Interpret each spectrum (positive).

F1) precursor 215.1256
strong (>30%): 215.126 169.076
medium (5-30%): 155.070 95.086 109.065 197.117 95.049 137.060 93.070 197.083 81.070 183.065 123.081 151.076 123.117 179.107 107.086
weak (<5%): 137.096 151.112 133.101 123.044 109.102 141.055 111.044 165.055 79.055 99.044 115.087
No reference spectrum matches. Formula: undetermined. Fragments with one fitting formula: 155.070 C8H11O3+. RT 198 s.

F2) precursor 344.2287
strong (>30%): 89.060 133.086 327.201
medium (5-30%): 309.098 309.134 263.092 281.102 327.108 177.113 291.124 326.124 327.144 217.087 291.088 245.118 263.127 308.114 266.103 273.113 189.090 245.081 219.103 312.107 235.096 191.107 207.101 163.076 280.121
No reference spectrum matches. Formula: undetermined. Fragments with one fitting formula: 133.086 C6H13O3+, 89.060 C4H9O2+. RT 200 s.

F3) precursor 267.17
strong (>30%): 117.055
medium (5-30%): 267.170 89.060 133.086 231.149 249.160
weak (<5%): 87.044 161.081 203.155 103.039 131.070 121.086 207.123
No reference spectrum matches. Formula: undetermined. Fragments with one fitting formula: 133.086 C6H13O3+, 117.055 C5H9O3+, 89.060 C4H9O2+. RT 201 s.

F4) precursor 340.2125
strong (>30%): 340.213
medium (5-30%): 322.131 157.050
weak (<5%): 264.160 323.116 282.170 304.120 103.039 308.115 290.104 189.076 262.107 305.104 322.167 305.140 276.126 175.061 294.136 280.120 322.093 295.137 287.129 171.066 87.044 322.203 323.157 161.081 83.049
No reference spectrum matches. Formula: undetermined. Fragments with one fitting formula: 157.050 C7H9O4+, 103.039 C4H7O3+, 87.044 C4H7O2+, 83.049 C5H7O+. RT 206 s.

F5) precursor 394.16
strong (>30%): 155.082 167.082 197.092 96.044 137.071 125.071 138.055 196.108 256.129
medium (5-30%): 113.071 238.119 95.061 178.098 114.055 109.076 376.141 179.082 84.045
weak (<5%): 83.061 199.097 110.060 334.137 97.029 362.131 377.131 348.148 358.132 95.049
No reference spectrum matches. Formula: undetermined. Fragments with one fitting formula: 167.082 C8H11N2O2+, 155.082 C7H11N2O2+, 138.055 C7H8NO2+, 137.071 C7H9N2O+, 125.071 C6H9N2O+, 114.055 C5H8NO2+, 113.071 C5H9N2O+, 109.076 C6H9N2+, 96.044 C5H6NO+, 95.061 C5H7N2+, 84.045 C4H6NO+. RT 199 s.

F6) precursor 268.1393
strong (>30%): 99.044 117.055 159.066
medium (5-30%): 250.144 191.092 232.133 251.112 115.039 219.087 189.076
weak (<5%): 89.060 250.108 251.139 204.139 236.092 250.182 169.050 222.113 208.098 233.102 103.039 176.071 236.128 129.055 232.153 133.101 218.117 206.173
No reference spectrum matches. Formula: undetermined. Fragments with one fitting formula: 117.055 C5H9O3+. RT 207 s.

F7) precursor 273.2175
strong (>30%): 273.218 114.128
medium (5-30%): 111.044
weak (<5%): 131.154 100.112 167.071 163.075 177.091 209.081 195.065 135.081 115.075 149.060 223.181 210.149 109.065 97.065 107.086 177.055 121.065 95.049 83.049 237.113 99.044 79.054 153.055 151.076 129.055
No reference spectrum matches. Formula: undetermined. Fragments with one fitting formula: 131.154 C7H19N2+, 115.075 C6H11O2+, 114.128 C7H16N+, 109.065 C7H9O+, 100.112 C6H14N+. RT 202 s.

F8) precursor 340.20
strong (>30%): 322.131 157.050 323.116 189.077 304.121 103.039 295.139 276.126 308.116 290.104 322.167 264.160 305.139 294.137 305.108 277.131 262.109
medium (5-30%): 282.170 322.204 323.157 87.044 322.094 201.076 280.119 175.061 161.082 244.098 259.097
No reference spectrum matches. Formula: undetermined. Fragments with one fitting formula: 103.039 C4H7O3+, 87.044 C4H7O2+. RT 206 s.

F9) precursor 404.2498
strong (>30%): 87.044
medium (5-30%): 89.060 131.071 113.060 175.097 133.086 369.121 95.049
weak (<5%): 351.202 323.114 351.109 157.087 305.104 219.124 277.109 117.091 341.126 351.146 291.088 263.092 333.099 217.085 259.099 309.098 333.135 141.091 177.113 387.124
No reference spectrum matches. Formula: undetermined. Fragments with one fitting formula: 133.086 C6H13O3+, 131.071 C6H11O3+, 113.060 C6H9O2+, 95.049 C6H7O+, 89.060 C4H9O2+, 87.044 C4H7O2+. RT 199 s.

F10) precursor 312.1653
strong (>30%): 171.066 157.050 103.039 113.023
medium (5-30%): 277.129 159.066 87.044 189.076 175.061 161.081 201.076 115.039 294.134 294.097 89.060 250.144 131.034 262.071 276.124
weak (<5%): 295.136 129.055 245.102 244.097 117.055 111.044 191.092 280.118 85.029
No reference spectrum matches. Formula: undetermined. Fragments with one fitting formula: 103.039 C4H7O3+, 89.060 C4H9O2+, 87.044 C4H7O2+. RT 204 s.

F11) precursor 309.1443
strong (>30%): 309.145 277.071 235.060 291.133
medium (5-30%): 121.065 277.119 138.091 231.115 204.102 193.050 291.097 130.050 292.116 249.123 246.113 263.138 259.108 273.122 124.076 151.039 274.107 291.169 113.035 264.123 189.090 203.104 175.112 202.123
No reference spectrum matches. Formula: undetermined. Fragments with one fitting formula: 138.091 C8H12NO+, 130.050 C5H8NO3+, 124.076 C7H10NO+, 121.065 C8H9O+, 113.035 C4H5N2O2+. RT 198 s.

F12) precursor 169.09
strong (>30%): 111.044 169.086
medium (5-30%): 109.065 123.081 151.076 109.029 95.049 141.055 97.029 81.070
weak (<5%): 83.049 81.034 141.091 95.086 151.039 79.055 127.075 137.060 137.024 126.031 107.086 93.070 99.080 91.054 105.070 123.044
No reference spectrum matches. Formula: undetermined. RT 198 s.

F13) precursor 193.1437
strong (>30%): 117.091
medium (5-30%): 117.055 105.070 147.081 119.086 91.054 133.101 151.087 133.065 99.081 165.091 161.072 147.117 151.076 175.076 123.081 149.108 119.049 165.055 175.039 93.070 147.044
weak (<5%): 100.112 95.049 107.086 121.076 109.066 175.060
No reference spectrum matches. Formula: undetermined. Fragments with one fitting formula: 149.108 C9H13N2+, 117.091 C6H13O2+. RT 203 s.

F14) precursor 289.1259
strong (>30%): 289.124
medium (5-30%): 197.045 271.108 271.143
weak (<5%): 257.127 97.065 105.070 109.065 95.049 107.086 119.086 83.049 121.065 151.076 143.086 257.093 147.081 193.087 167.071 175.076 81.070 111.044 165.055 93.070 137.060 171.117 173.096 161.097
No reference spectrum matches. Formula: undetermined. Fragments with one fitting formula: 171.117 C13H15+, 143.086 C11H11+, 137.060 C8H9O2+, 121.065 C8H9O+, 119.086 C9H11+, 111.044 C6H7O2+, 109.065 C7H9O+, 107.086 C8H11+, 105.070 C8H9+, 97.065 C6H9O+, 95.049 C6H7O+, 93.070 C7H9+, 83.049 C5H7O+, 81.070 C6H9+. RT 203 s.

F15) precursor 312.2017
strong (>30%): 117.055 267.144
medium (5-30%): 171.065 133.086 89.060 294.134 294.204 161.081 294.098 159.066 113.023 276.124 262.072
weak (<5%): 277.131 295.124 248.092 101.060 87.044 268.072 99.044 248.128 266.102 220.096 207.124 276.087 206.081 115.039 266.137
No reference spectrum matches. Formula: undetermined. Fragments with one fitting formula: 133.086 C6H13O3+, 89.060 C4H9O2+. RT 199 s.

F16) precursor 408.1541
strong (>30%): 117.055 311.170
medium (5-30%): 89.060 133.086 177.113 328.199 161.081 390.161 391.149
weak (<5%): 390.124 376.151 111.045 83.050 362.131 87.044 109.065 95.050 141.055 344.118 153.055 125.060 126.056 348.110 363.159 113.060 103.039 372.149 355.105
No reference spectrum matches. Formula: undetermined. Fragments with one fitting formula: 133.086 C6H13O3+, 117.055 C5H9O3+, 89.060 C4H9O2+. RT 197 s.

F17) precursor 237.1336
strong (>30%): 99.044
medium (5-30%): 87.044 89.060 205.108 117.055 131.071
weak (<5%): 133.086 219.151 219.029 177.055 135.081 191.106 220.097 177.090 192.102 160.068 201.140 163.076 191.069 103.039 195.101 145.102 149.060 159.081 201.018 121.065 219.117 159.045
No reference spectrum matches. Formula: undetermined. Fragments with one fitting formula: 131.071 C6H11O3+, 117.055 C5H9O3+, 89.060 C4H9O2+, 87.044 C4H7O2+. RT 203 s.

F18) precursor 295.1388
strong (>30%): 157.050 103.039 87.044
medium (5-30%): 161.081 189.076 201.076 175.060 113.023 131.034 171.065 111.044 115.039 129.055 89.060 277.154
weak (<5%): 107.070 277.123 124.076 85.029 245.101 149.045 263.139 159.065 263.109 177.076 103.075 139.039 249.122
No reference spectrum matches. Formula: undetermined. Fragments with one fitting formula: 161.081 C7H13O4+, 129.055 C6H9O3+, 115.039 C5H7O3+, 103.039 C4H7O3+, 89.060 C4H9O2+, 87.044 C4H7O2+. RT 205 s.

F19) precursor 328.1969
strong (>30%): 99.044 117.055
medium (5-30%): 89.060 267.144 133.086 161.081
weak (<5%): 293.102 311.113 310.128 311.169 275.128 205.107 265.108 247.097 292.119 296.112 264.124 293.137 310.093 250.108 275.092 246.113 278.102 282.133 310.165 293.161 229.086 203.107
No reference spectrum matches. Formula: undetermined. Fragments with one fitting formula: 133.086 C6H13O3+, 117.055 C5H9O3+, 99.044 C5H7O2+, 89.060 C4H9O2+. RT 201 s.

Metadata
Source given for the study: environmental samples
Instrument: Q Exactive
Sample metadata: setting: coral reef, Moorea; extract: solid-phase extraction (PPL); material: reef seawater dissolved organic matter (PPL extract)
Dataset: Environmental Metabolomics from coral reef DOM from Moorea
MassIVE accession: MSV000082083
